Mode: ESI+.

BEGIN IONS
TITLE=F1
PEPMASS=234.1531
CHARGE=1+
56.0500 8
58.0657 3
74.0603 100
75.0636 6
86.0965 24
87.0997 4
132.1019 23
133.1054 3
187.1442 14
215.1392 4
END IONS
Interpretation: Ion C10H21N2O4+, likely [M+H]+ of C10H20N2O4; structure open. Likely class: Carboxylic acids and derivatives. The selected precursor is its M+1 isotope peak. Observed at 37 s.

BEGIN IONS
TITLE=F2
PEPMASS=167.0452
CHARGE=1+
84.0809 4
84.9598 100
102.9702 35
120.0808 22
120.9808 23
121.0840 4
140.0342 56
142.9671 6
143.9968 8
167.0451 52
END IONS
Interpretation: Tentative composition C7H7N2O3+. This spectrum alone may not be enough to confirm it. Much of the strong signal is not assigned to this ion. Observed at 40 s.

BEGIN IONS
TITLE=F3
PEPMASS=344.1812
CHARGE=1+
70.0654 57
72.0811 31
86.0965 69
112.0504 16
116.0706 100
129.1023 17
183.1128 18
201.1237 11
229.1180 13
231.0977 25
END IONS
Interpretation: [M+H]+ of C15H25N3O6; a weak lead is Leu-Asp-Pro, CC(C)CC(N)C(=O)NC(CC(=O)O)C(=O)N1CCCC1C(=O)O or something close to it. Observed at 39 s.
Candidates for C15H25N3O6 [M+H]+, with the chance of each: 0.17 Leu-Asp-Pro, CC(C)CC(N)C(=O)NC(CC(=O)O)C(=O)N1CCCC1C(=O)O | 0.08 Ile-Asp-Pro, CCC(C)C(N)C(=O)NC(CC(=O)O)C(=O)N1CCCC1C(=O)O | 0.75 not listed
Annotated peaks: m/z 231.0977 C9H15N2O5+ | m/z 229.1180 C10H17N2O4+ | m/z 201.1237 C9H17N2O3+ | m/z 183.1128 C9H15N2O2+ | m/z 129.1023 C6H13N2O+ | m/z 116.0706 C5H10NO2+ | m/z 112.0504 C4H6N3O+ | m/z 86.0965 C5H12N+ | m/z 72.0811 C4H10N+ | m/z 70.0654 C4H8N+

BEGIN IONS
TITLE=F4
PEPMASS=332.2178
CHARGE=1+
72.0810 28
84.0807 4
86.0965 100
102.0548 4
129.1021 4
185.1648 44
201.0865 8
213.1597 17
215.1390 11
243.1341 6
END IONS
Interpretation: [M+H]+ of C15H29N3O5; a weak lead is Leu-Val-Thr, CC(C)CC(N)C(=O)NC(C(=O)NC(C(=O)O)C(C)O)C(C)C or something close to it. Likely class: Polypeptides. Observed at 37 s.
Candidates for C15H29N3O5 [M+H]+, with the chance of each: 0.09 Leu-Val-Thr, CC(C)CC(N)C(=O)NC(C(=O)NC(C(=O)O)C(C)O)C(C)C | 0.05 Val-Leu-Thr, CC(C)CC(NC(=O)C(N)C(C)C)C(=O)NC(C(=O)O)C(C)O | 0.04 Ile-Val-Thr, CCC(C)C(N)C(=O)NC(C(=O)NC(C(=O)O)C(C)O)C(C)C | 0.82 not listed
Annotated peaks: m/z 243.1341 C11H19N2O4+ loss of C4H11NO | m/z 215.1390 C10H19N2O3+ | m/z 213.1597 C11H21N2O2+ | m/z 201.0865 C8H13N2O4+ | m/z 185.1648 C10H21N2O+ | m/z 86.0965 C5H12N+ | m/z 72.0810 C4H10N+

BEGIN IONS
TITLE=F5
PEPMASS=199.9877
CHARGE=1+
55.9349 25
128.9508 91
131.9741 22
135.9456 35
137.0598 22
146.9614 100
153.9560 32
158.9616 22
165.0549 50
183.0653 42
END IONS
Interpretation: Likely inorganic or metal-containing ion. Observed at 45 s.

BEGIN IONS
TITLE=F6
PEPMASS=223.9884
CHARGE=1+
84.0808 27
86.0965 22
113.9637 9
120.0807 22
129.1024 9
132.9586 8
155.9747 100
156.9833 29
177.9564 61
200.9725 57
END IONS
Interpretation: Likely inorganic or metal-containing ion. Observed at 43 s.

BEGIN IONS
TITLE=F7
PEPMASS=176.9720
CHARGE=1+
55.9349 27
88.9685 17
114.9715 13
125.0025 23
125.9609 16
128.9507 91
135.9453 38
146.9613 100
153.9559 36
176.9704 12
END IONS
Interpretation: Likely inorganic or metal-containing ion. Observed at 37 s.

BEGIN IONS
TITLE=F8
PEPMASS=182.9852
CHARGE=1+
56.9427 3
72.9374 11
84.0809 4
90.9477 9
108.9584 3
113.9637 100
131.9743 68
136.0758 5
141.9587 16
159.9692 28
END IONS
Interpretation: Likely inorganic or metal-containing ion. Observed at 36 s.

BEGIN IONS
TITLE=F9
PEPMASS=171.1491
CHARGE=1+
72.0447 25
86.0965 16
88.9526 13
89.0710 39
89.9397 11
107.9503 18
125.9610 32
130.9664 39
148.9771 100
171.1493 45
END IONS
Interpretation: Tentative composition C9H19N2O+. Much of the strong signal is not assigned to this ion. Observed at 39 s.

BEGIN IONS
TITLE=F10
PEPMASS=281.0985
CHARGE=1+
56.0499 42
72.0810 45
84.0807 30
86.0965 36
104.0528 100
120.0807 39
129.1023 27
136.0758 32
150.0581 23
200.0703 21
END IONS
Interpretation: [M+H]+ of C10H20N2O3S2; probably H-met-met-oh, CSCCC(N)C(=O)NC(CCSC)C(=O)O or a near isomer. Observed at 42 s.
Candidates for C10H20N2O3S2 [M+H]+, with the chance of each: 0.75 H-met-met-oh, CSCCC(N)C(=O)NC(CCSC)C(=O)O | 0.25 not listed
Annotated peaks: m/z 150.0581 C5H12NO2S+ | m/z 136.0758 C8H10NO+ | m/z 129.1023 C6H13N2O+ | m/z 120.0807 C8H10N+ | m/z 104.0528 C4H10NS+ | m/z 86.0965 C5H12N+ | m/z 84.0807 C5H10N+ | m/z 72.0810 C4H10N+ | m/z 56.0499 C3H6N+

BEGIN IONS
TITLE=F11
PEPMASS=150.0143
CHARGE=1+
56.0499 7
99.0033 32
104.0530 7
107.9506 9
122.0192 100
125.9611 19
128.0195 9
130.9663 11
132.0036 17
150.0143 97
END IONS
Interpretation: Precursor loses H2O to 132.0036, CO to 122.0192. Observed at 46 s.

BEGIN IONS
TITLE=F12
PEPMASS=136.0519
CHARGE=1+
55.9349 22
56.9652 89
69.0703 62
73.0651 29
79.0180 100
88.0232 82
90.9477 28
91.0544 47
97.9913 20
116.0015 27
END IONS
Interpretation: By mass alone: 91.0544 C7H7+, 79.0180 C5H3O+, 73.0651 C4H9O+, 69.0703 C5H9+. Commonly read as 91.0544 (benzyl or tropylium), though other structures fit. Observed at 42 s.

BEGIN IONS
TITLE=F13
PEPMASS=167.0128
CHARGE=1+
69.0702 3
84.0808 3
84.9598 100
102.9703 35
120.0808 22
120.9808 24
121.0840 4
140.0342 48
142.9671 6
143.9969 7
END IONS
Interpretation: Likely calcium adduct ion: CaC5H7N2O2+. Observed at 39 s.

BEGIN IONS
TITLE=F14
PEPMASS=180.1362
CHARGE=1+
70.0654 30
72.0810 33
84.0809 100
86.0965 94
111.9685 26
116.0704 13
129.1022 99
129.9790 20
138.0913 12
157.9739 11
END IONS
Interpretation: Tentative composition C11H18NO+. Observed at 40 s.
Annotated peaks: m/z 138.0913 C8H12NO+ loss of C3H6 | m/z 86.0965 C5H12N+ loss of C6H6O | m/z 84.0809 C5H10N+ loss of C6H8O | m/z 72.0810 C4H10N+ | m/z 70.0654 C4H8N+

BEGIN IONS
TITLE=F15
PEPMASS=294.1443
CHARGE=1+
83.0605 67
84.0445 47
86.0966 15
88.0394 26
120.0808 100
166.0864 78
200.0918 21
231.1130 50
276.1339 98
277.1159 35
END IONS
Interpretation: [M+H]+ of C14H19N3O4; a weak lead is Gln-Phe, NC(=O)CCC(N)C(=O)NC(Cc1ccccc1)C(=O)O or something close to it. Likely class: Carboxylic acids and derivatives. Observed at 48 s.
Candidates for C14H19N3O4 [M+H]+, with the chance of each: 0.68 Gln-Phe, NC(=O)CCC(N)C(=O)NC(Cc1ccccc1)C(=O)O | 0.32 not listed
Annotated peaks: m/z 276.1339 C14H18N3O3+ loss of H2O | m/z 231.1130 C13H15N2O2+ loss of CH5NO2 | m/z 200.0918 C9H14NO4+ loss of C5H6N2 | m/z 166.0864 C9H12NO2+ | m/z 120.0808 C8H10N+ | m/z 88.0394 C3H6NO2+ | m/z 86.0966 C5H12N+ | m/z 84.0445 C4H6NO+ | m/z 83.0605 C4H7N2+

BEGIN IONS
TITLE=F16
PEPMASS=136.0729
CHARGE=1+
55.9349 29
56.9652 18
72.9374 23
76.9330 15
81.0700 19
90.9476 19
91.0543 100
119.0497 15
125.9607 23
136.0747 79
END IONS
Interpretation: Likely inorganic or metal-containing ion. A better scan would help confirm this. Observed at 52 s.

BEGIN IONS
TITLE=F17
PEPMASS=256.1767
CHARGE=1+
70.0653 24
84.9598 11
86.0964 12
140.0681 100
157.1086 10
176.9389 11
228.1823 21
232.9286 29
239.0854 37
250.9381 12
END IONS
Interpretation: Precursor loses CO to 228.1823. By mass alone: 86.0964 C5H12N+, 70.0653 C4H8N+. Commonly read as 70.0653 (proline immonium), though other structures fit. Observed at 52 s.

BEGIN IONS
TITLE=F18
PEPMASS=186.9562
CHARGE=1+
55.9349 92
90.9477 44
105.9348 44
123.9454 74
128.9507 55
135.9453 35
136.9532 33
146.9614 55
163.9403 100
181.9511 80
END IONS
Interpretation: Likely inorganic or metal-containing ion. Observed at 48 s.

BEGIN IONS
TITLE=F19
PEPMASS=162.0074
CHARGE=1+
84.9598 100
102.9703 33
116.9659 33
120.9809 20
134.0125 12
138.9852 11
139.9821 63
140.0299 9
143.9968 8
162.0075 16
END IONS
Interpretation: Likely inorganic or metal-containing ion. Observed at 44 s.

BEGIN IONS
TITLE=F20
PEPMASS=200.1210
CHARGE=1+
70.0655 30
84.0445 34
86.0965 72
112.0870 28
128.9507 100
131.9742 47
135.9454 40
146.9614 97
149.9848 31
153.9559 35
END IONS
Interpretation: By mass alone: 86.0965 C5H12N+, 70.0655 C4H8N+. Commonly read as 86.0965 (leucine or isoleucine immonium), 70.0655 (proline immonium), though other structures fit. Observed at 37 s.

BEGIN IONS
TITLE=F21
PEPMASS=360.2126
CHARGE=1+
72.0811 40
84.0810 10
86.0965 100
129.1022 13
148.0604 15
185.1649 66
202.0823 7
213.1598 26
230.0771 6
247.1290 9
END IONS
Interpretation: [M+H]+ of C16H29N3O6; a weak lead is Leu-Val-Glu, CC(C)CC(N)C(=O)NC(C(=O)NC(CCC(=O)O)C(=O)O)C(C)C or something close to it. Likely class: Polypeptides. Observed at 36 s.
Candidates for C16H29N3O6 [M+H]+, with the chance of each: 0.06 Val-Ile-Glu, CCC(C)C(NC(=O)C(N)C(C)C)C(=O)NC(CCC(=O)O)C(=O)O | 0.04 Leu-Val-Glu, CC(C)CC(N)C(=O)NC(C(=O)NC(CCC(=O)O)C(=O)O)C(C)C | 0.04 Ile-Val-Glu, CCC(C)C(N)C(=O)NC(C(=O)NC(CCC(=O)O)C(=O)O)C(C)C | 0.86 not listed
Annotated peaks: m/z 247.1290 C10H19N2O5+ | m/z 230.0771 C8H12N3O5+ | m/z 213.1598 C11H21N2O2+ | m/z 202.0823 C7H12N3O4+ | m/z 185.1649 C10H21N2O+ | m/z 148.0604 C5H10NO4+ | m/z 129.1022 C6H13N2O+ | m/z 86.0965 C5H12N+ | m/z 84.0810 C5H10N+ | m/z 72.0811 C4H10N+

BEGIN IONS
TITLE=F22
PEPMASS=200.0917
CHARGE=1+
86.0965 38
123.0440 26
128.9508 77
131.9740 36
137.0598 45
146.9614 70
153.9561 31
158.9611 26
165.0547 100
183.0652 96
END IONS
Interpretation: Tentative composition C9H14NO4+. Observed at 40 s.

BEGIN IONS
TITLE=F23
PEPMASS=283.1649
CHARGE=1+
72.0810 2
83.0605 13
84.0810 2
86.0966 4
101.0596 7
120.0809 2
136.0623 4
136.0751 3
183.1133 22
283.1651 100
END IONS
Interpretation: Tentative composition C14H23N2O4+. A better scan would help confirm this. Observed at 47 s.
Annotated peaks: m/z 283.1651 precursor | m/z 183.1133 C9H15N2O2+ | m/z 136.0751 C8H10NO+ | m/z 136.0623 C7H8N2O+• | m/z 120.0809 C8H10N+ | m/z 101.0596 C5H9O2+ | m/z 86.0966 C5H12N+ | m/z 84.0810 C5H10N+ | m/z 83.0605 C4H7N2+ | m/z 72.0810 C4H10N+

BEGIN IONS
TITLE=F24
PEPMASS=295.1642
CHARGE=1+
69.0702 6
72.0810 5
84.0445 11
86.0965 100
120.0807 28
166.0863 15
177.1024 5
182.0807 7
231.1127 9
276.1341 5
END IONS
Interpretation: [M+H]+ of C15H22N2O4; a weak lead is H-Leu-Tyr-OH, CC(C)CC(N)C(=O)NC(Cc1ccc(O)cc1)C(=O)O or something close to it. Likely class: Carboxylic acids and derivatives. Observed at 54 s.
Candidates for C15H22N2O4 [M+H]+, with the chance of each: 0.55 H-Leu-Tyr-OH, CC(C)CC(N)C(=O)NC(Cc1ccc(O)cc1)C(=O)O | 0.11 Ile-Tyr, CCC(C)C(N)C(=O)NC(Cc1ccc(O)cc1)C(=O)O | 0.34 not listed
Annotated peaks: m/z 231.1127 C13H15N2O2+ loss of C2H8O2 | m/z 182.0807 C9H12NO3+ | m/z 177.1024 C10H13N2O+ | m/z 166.0863 C9H12NO2+ | m/z 120.0807 C8H10N+ | m/z 86.0965 C5H12N+ | m/z 84.0445 C4H6NO+ | m/z 72.0810 C4H10N+ | m/z 69.0702 C5H9+

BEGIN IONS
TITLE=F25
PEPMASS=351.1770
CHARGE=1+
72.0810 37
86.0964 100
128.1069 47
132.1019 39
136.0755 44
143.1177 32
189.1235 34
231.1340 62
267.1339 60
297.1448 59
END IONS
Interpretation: Ion C14H27N2O8+, likely [M+H]+ of C14H26N2O8; structure open. Likely class: Carboxylic acids and derivatives. A better scan would help confirm this. Observed at 38 s.
Annotated peaks: m/z 297.1448 C14H21N2O5+ loss of 3 H2O | m/z 267.1339 C13H19N2O4+ loss of CH8O4 | m/z 231.1340 C10H19N2O4+ | m/z 189.1235 C8H17N2O3+ | m/z 143.1177 C7H15N2O+ | m/z 136.0755 C8H10NO+ | m/z 132.1019 C6H14NO2+ | m/z 128.1069 C7H14NO+ | m/z 86.0964 C5H12N+ | m/z 72.0810 C4H10N+

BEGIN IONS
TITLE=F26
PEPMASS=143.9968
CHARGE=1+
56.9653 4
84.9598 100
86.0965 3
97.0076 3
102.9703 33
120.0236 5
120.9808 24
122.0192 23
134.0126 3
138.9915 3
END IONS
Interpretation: Likely inorganic or metal-containing ion. Observed at 39 s.

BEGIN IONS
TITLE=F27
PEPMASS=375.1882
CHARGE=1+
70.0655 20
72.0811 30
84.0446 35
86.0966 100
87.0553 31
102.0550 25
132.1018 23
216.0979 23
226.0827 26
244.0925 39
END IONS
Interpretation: [M+H]+ of C15H26N4O7; a weak lead is Asn-Glu-Ile, CCC(C)C(NC(=O)C(CCC(=O)O)NC(=O)C(N)CC(N)=O)C(=O)O or something close to it. Observed at 39 s.
Candidates for C15H26N4O7 [M+H]+, with the chance of each: 0.34 Asn-Glu-Ile, CCC(C)C(NC(=O)C(CCC(=O)O)NC(=O)C(N)CC(N)=O)C(=O)O | 0.03 Asn-Glu-Leu, CC(C)CC(NC(=O)C(CCC(=O)O)NC(=O)C(N)CC(N)=O)C(=O)O | 0.63 not listed
Annotated peaks: m/z 244.0925 C9H14N3O5+ | m/z 226.0827 C9H12N3O4+ | m/z 216.0979 C8H14N3O4+ | m/z 132.1018 C6H14NO2+ | m/z 102.0550 C4H8NO2+ | m/z 87.0553 C3H7N2O+ | m/z 86.0966 C5H12N+ | m/z 84.0446 C4H6NO+ | m/z 72.0811 C4H10N+ | m/z 70.0655 C4H8N+

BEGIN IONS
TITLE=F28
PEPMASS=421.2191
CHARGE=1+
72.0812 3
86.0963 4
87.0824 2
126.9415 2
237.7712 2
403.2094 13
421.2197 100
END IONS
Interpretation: Precursor loses H2O to 403.2094. Ranked ion formulas (unconfirmed): C22H28F3N4O+, score 0.70; C18H33N2O9+, score 0.15. Top candidate: [M+H]+ of C22H27F3N4O. Assuming C22H28F3N4O+: main product ions: 403.2094 C22H26F3N4+, 86.0963 C5H12N+, 72.0812 C4H10N+. Observed at 43 s.

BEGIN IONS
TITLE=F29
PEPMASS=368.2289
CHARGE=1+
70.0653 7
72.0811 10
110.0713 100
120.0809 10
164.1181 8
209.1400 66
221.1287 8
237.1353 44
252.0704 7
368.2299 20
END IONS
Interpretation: Ion C17H30N5O4+, likely [M+H]+ of C17H29N5O4; structure open. Observed at 48 s.
Candidates for C17H29N5O4 [M+H]+, with the chance of each: 0.17 CCC(C)C(NC(=O)C(NC(=O)C(N)Cc1cnc[nH]1)C(C)C)C(=O)O | 0.06 CC(C)CC(NC(=O)C(NC(=O)C(N)Cc1cnc[nH]1)C(C)C)C(=O)O | 0.77 not listed
Annotated peaks: m/z 368.2299 precursor | m/z 237.1353 C11H17N4O2+ | m/z 221.1287 C12H17N2O2+ | m/z 209.1400 C10H17N4O+ | m/z 164.1181 C9H14N3+ | m/z 120.0809 C8H10N+ | m/z 110.0713 C5H8N3+ | m/z 72.0811 C4H10N+ | m/z 70.0653 C4H8N+

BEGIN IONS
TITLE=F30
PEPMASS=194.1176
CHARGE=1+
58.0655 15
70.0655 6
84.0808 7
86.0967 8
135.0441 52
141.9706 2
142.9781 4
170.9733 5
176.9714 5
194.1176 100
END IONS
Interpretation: [M]+ of C11H16NO2; best candidate, uncertain: (4-carboxyphenyl)methyl-trimethylazanium, C[N+](C)(C)Cc1ccc(C(=O)O)cc1. Observed at 36 s.
Candidates for C11H16NO2 [M]+, with the chance of each: 0.53 (4-carboxyphenyl)methyl-trimethylazanium, C[N+](C)(C)Cc1ccc(C(=O)O)cc1 | 0.06 (3-carboxyphenyl)methyl-trimethylazanium, C[N+](C)(C)Cc1cccc(C(=O)O)c1 | 0.41 not listed
Annotated peaks: m/z 194.1176 precursor | m/z 135.0441 C8H7O2+ loss of C3H9N | m/z 86.0967 C5H12N+ | m/z 84.0808 C5H10N+ | m/z 70.0655 C4H8N+ | m/z 58.0655 C3H8N+

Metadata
Organism or sample type: Rattus norvegicus
Acquired on: maXis
Study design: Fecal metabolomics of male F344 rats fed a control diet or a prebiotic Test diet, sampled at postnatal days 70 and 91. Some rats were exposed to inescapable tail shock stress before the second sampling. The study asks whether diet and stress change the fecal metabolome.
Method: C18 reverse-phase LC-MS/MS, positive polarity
Material: feces
Title: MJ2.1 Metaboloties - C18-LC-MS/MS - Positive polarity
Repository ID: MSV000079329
